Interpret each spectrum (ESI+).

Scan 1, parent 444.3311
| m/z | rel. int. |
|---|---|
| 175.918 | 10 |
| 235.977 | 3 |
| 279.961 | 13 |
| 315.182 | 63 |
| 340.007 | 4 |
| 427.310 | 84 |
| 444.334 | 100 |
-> Ion formula C24H46NO6+; adduct and structure open. A better scan would help confirm this. Elutes at 0.2 min.

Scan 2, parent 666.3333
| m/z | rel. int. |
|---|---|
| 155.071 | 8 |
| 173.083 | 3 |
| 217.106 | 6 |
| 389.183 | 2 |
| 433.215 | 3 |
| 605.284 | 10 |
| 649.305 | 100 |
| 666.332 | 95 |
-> Likely formula C30H48O15 ([M+NH4]+, ion C30H52NO15+). Class: Carboxylic acids and derivatives. Elutes at 0.4 min.
Ranked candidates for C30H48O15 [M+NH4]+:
- O=C1CCCCC(=O)OCCOCCOC(=O)CCCCC(=O)OCCOCCOC(=O)CCCCC(=O)OCCOCCO1 (in silico) 0.20
- other 0.80
Fragment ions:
- 155.071 = C8H11O3+
- 217.106 = C10H17O5+
- 605.284 = C28H45O14+ loss of C2H7NO
- 649.305 = C30H49O15+ loss of NH3
- 666.332 = precursor

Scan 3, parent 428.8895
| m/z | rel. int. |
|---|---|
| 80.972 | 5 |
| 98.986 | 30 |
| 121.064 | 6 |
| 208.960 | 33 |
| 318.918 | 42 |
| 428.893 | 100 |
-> Ion formula C9H16Cl6O4P+; adduct and structure open. Another ion of the same compound would help confirm this. Elutes at 0.7 min.

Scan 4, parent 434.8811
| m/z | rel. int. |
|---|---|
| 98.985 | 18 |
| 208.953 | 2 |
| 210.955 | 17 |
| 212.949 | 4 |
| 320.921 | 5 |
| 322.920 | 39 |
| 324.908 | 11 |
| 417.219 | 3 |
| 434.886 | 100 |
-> Likely inorganic or metal-containing ion. Elutes at 0.7 min.

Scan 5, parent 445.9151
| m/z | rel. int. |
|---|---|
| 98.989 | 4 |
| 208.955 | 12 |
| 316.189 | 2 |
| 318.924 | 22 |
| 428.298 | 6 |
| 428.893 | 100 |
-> Likely Tris(1,3-dichloro-2-propyl) phosphate, O=P(OC(CCl)CCl)(OC(CCl)CCl)OC(CCl)CCl (C9H15Cl6O4P, [M+NH4]+). Class: Organic phosphoric acids and derivatives. Elutes at 0.7 min.
Ranked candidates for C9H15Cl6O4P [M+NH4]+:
- Tris(1,3-dichloro-2-propyl) phosphate, O=P(OC(CCl)CCl)(OC(CCl)CCl)OC(CCl)CCl 0.74
- tris(2,3-dichloropropyl) phosphate, O=P(OCC(Cl)CCl)(OCC(Cl)CCl)OCC(Cl)CCl 0.07
- other 0.19
Fragment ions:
- 428.893 = C9H16Cl6O4P+ loss of NH3

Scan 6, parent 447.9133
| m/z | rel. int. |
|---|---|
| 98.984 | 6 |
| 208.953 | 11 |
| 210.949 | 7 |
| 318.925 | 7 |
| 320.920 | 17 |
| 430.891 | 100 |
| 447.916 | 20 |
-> Best ion formula, uncertain: C9H19Cl6NO4P+. What was isolated is the M+2 isotope of that ion. Elutes at 0.7 min.

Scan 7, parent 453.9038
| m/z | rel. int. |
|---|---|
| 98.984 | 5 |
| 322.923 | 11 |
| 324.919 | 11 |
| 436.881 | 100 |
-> Likely inorganic or metal-containing ion. Elutes at 0.8 min.

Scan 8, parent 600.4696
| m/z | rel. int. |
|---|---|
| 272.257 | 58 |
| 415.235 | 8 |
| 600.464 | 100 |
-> Best ion formula, uncertain: C30H66NO10+. A better scan would help confirm this. Elutes at 1.0 min.
Fragment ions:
- 272.257 = C16H34NO2+
- 600.464 = precursor

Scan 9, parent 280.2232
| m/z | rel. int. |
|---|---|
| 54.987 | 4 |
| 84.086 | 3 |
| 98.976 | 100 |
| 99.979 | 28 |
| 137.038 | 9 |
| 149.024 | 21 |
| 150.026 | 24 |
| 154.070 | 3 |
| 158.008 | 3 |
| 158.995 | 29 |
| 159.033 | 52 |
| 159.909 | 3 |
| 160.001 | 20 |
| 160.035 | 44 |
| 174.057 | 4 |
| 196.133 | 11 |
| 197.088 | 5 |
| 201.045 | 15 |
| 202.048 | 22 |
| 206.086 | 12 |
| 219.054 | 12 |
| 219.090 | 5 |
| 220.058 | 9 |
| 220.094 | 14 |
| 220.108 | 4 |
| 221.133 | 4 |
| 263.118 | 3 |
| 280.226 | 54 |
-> Best ion formula, uncertain: C15H31NNaO2+. Another ion of the same compound would help confirm this. Some main peaks are unassigned, so the spectrum may be mixed. Elutes at 1.3 min.

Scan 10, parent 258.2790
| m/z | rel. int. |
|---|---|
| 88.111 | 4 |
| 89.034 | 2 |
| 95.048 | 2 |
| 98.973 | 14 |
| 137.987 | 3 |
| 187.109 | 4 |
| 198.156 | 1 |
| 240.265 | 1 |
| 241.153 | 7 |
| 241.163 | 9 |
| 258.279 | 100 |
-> Best ion formula, uncertain: C16H36NO+. Elutes at 1.5 min.

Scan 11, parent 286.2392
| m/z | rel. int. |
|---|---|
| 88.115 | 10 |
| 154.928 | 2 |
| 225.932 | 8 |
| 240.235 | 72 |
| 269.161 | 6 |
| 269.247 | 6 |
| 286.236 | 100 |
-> Best ion formula, uncertain: C16H32NO3+. A better scan would help confirm this. Elutes at 1.5 min.

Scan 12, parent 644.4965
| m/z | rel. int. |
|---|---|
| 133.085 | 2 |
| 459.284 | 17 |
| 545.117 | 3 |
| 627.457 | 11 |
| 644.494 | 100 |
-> Best ion formula, uncertain: C32H70NO11+. A better scan would help confirm this. Elutes at 1.5 min.
Ranked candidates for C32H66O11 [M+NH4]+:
- CCCCCCCCCCCCOCCOCCOCCOCCOCCOCCOCCOCCOCCOCCO 0.29
- other 0.71
Fragment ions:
- 133.085 = C6H13O3+
- 459.284 = C20H43O11+
- 644.494 = precursor

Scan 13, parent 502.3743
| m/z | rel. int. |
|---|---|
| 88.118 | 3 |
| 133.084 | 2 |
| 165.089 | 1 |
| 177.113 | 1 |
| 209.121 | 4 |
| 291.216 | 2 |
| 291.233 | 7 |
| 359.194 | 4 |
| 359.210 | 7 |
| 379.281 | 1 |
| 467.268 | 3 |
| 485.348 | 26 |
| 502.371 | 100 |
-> Neutral losses: NH3 to 485.348. Elutes at 1.5 min.

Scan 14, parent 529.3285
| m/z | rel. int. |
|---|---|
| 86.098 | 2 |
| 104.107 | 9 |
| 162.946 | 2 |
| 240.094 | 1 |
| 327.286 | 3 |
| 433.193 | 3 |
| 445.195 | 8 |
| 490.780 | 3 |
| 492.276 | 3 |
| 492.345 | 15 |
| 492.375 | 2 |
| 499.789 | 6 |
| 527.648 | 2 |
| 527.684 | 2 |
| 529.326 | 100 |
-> Low-mass fragments fit 104.107 C5H14NO+, 86.098 C5H12N+. Elutes at 1.9 min.

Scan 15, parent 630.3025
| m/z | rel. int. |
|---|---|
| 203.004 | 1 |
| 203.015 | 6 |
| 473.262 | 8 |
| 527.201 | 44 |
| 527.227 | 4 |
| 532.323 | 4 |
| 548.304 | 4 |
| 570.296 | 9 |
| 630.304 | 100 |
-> Tentative formulas, best first: C30H49NO11P+ 0.15. Elutes at 2.0 min.

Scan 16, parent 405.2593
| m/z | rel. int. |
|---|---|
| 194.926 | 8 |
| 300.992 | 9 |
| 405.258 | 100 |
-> Ion formula C22H38NaO5+; adduct and structure open. Another ion of the same compound would help confirm this. Elutes at 2.4 min.

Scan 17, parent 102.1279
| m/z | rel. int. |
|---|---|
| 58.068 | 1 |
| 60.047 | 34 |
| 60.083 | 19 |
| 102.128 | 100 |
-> Best ion formula, uncertain: C6H16N+. Elutes at 2.5 min.

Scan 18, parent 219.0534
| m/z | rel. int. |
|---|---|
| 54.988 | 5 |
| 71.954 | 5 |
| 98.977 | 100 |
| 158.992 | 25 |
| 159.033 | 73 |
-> Likely metal adduct ion. Elutes at 2.6 min.

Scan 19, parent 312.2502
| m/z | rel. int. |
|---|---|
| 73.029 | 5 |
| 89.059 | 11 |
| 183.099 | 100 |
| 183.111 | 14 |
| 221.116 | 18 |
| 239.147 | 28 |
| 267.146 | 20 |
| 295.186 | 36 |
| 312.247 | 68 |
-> Low-mass fragments fit 89.059 C4H9O2+, 73.029 C3H5O2+. Elutes at 2.8 min.

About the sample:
This injection: material: lipid standards; run type: standard; method: QTOF positive mode
Dataset: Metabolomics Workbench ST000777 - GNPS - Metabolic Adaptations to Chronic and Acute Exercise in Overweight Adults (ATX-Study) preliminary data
